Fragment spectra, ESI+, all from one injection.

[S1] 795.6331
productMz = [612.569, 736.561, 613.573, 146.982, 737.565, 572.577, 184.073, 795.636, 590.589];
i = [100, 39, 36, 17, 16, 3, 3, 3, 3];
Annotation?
C44H89N2NaO6P+; most likely C44H89N2O6P as [M+Na]+. No structure assigned. Likely class: Sphingolipids. Observed at 22.5 min.
Peak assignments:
- 146.982 C2H5NaO4P+
- 736.561 C41H80NNaO6P+ (loss of C3H9N)
- 795.636 C44H89N2NaO6P+ (precursor)

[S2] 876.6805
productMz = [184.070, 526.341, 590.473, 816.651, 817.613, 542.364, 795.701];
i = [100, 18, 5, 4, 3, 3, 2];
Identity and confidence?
Tentative composition C52H95NO7P+. A better scan would help confirm this. Observed at 23.5 min.

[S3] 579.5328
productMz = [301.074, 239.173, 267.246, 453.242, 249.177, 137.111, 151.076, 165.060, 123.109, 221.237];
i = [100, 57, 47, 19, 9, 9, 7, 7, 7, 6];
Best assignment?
Ion formula C37H71O4+; adduct and structure open. A better scan would help confirm this. Much of the strong signal is not assigned to this ion. Observed at 24.1 min.

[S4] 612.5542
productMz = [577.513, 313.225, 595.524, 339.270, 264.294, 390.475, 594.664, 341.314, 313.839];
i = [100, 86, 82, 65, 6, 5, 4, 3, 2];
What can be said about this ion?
Tentative composition C37H74NO5+. Observed at 23.1 min.

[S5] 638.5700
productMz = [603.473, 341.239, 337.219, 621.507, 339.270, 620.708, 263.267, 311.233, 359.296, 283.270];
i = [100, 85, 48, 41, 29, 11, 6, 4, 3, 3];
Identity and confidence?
Tentative composition C39H76NO5+. A better scan would help confirm this. Much of the strong signal is not assigned to this ion. Observed at 23.4 min.

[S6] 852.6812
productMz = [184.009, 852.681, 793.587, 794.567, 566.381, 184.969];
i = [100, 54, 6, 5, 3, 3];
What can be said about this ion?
Ion formula C50H95NO7P+; adduct and structure open. A better scan would help confirm this. Much of the strong signal is not assigned to this ion. Observed at 23.7 min.

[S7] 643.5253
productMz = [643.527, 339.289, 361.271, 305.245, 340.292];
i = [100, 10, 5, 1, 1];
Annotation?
C39H72NaO5+; most likely C39H72O5 as [M+Na]+. No structure assigned. Observed at 23.2 min.
Peak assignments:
- 305.245 C18H34NaO2+
- 339.289 C21H39O3+
- 361.271 C21H38NaO3+
- 643.527 C39H72NaO5+ (precursor)

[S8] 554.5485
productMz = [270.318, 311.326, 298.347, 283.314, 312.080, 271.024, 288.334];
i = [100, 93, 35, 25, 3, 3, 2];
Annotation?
Tentative composition C35H72NO3+. A better scan would help confirm this. Observed at 23.8 min.

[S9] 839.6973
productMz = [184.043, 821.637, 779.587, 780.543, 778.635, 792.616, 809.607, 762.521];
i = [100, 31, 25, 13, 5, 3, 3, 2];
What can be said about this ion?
A weak lead: SM 44:3;O2, C49H95N2O6P, [M+H]+. A better scan would help confirm this. Observed at 23.1 min.

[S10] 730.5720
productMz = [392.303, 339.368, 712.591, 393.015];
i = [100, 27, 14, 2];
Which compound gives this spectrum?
Tentative composition C41H81NO7P+. Observed at 22.8 min.

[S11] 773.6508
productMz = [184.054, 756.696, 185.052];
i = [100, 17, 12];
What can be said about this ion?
Tentative composition C44H90N2O6P+. A better scan would help confirm this. Observed at 22.6 min.

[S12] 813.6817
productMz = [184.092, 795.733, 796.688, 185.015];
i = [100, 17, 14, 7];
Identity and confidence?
Tentative composition C47H94N2O6P+. A better scan would help confirm this. Much of the strong signal is not assigned to this ion. Observed at 22.9 min.

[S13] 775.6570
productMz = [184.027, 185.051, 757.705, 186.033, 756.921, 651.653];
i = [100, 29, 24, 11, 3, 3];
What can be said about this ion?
Tentative composition C44H90N2O6P+. The selected precursor is its M+2 isotope peak. Observed at 22.5 min.

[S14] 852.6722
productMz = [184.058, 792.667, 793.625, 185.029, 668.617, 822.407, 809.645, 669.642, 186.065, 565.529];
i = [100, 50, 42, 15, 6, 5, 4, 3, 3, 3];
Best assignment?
Tentative composition C50H93NO7P+. The selected precursor is its M+2 isotope peak. Observed at 22.8 min.

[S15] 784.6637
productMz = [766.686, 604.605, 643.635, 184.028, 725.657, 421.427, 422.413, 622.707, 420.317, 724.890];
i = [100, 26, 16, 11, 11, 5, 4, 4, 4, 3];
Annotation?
Tentative composition C46H90NO8+. Much of the strong signal is not assigned to this ion. Observed at 23.4 min.

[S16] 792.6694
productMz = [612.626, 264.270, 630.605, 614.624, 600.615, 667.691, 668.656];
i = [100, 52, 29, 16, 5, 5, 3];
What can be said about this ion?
C48H90NO7+; most likely C48H91NO8 as [M+H-H2O]+. No structure assigned. Observed at 23.3 min.
Peak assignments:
- 612.626 C39H82NO3+
- 614.624 C42H80NO+
- 630.605 C38H80NO5+

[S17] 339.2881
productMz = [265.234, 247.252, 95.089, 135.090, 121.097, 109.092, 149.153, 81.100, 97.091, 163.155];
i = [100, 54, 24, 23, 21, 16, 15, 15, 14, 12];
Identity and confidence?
Ion formula C21H39O3+; adduct and structure open. A better scan would help confirm this. Much of the strong signal is not assigned to this ion. Observed at 23.2 min.

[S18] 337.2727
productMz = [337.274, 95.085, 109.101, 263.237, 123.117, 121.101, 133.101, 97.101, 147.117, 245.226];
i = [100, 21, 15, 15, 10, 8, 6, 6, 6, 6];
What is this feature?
Probably MG 18:2, C21H38O4, as [M+H-H2O]+. Observed at 22.3 min.
Peak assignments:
- 95.085 C7H11+
- 97.101 C7H13+
- 109.101 C8H13+
- 121.101 C9H13+
- 123.117 C9H15+
- 133.101 C10H13+
- 147.117 C11H15+
- 245.226 C18H29+ (loss of C3H8O3)
- 263.237 C18H31O+ (loss of C3H6O2)
- 337.274 C21H37O3+ (precursor)

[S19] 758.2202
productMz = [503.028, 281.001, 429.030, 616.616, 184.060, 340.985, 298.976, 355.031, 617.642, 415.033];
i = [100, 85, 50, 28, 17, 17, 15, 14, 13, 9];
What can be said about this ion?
Reads as siloxane background ion. A better scan would help confirm this. Observed at 22.7 min.

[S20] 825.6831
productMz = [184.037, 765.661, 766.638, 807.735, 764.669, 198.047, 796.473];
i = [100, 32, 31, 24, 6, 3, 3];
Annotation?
Probably SM 43:3;O2, C48H93N2O6P, as [M+H]+. A better scan would help confirm this. Observed at 22.6 min.
Peak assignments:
- 184.037 C4H11NO5P+
- 764.669 C47H91NO4P+ (loss of CH3NO2)
- 765.661 C46H90N2O4P+ (loss of C2H4O2)
- 766.638 C45H87N2O5P+•

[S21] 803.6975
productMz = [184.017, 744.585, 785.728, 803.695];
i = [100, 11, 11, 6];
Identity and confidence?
Tentative composition C46H96N2O6P+. A better scan would help confirm this. Observed at 23.9 min.

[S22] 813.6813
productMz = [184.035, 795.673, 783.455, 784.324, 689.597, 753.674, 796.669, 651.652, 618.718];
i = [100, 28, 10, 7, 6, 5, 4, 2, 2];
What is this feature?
Tentative composition C47H94N2O6P+. Much of the strong signal is not assigned to this ion. Observed at 23.6 min.

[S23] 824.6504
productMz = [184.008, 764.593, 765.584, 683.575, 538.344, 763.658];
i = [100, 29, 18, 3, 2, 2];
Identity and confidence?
Tentative composition C48H91NO7P+. A better scan would help confirm this. Observed at 22.9 min.

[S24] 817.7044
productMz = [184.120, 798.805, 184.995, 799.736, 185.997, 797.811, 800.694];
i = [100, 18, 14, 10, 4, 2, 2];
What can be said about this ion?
Tentative composition C47H96N2O6P+. The selected precursor is its M+2 isotope peak. Observed at 24.0 min.

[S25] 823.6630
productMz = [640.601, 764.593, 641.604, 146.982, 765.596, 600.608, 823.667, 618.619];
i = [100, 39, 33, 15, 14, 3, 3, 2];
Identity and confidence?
C46H93N2NaO6P+; most likely C46H93N2O6P as [M+Na]+. No structure assigned. Likely class: Sphingolipids. Observed at 23.6 min.
Peak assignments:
- 146.982 C2H5NaO4P+
- 764.593 C43H84NNaO6P+ (loss of C3H9N)
- 823.667 C46H93N2NaO6P+ (precursor)

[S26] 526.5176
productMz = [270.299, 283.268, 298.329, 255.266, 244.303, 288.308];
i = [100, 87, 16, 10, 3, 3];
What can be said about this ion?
Ion formula C33H68NO3+; adduct and structure open. A better scan would help confirm this. Observed at 22.7 min.

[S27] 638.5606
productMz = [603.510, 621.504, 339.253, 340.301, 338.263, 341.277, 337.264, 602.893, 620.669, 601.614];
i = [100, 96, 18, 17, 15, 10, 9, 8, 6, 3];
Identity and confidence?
Tentative composition C39H74NO5+. The selected precursor is its M+2 isotope peak. Observed at 22.3 min.

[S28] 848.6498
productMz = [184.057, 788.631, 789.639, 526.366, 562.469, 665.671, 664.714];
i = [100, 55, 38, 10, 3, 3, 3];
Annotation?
Tentative composition C50H91NO7P+. A better scan would help confirm this. Observed at 22.5 min.

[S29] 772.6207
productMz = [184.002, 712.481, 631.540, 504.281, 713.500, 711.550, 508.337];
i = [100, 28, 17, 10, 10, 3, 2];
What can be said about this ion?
Ion formula C44H87NO7P+; adduct and structure open. A better scan would help confirm this. Observed at 22.6 min.

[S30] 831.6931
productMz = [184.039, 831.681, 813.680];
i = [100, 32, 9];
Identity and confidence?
C47H96N2O7P+; most likely C47H95N2O7P as [M+H]+. No structure assigned. A better scan would help confirm this. Observed at 22.4 min.
Peak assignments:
- 184.039 C11H6NO2+
- 813.680 C47H94N2O6P+ (loss of H2O)

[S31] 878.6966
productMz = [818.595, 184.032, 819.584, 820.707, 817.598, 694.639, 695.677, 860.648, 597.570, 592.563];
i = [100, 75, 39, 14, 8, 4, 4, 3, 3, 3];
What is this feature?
Tentative composition C52H97NO7P+. A better scan would help confirm this. Much of the strong signal is not assigned to this ion. Observed at 23.9 min.

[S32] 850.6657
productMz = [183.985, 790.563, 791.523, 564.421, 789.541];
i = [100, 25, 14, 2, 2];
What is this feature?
Tentative composition C50H93NO7P+. A better scan would help confirm this. Much of the strong signal is not assigned to this ion. Observed at 22.8 min.

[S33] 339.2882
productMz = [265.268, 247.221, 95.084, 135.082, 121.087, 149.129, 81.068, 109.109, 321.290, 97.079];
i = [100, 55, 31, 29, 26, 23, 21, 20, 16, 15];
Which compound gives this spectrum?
Tentative composition C21H39O3+. Much of the strong signal is not assigned to this ion. Observed at 22.4 min.

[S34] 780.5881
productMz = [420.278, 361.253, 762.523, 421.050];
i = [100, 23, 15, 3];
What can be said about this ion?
Tentative composition C45H83NO7P+. Likely class: Glycerophospholipids. A better scan would help confirm this. Observed at 22.9 min.
Peak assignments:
- 361.253 C26H33O+
- 420.278 C25H41O3P+•

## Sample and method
Organism or sample type: Homo sapiens
Study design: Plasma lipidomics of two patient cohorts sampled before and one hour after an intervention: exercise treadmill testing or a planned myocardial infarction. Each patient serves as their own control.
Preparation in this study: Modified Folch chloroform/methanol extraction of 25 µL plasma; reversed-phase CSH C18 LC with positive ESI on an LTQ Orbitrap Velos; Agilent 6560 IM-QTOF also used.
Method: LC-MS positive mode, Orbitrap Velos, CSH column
Extract: modified Folch chloroform/methanol
Material: plasma
Title: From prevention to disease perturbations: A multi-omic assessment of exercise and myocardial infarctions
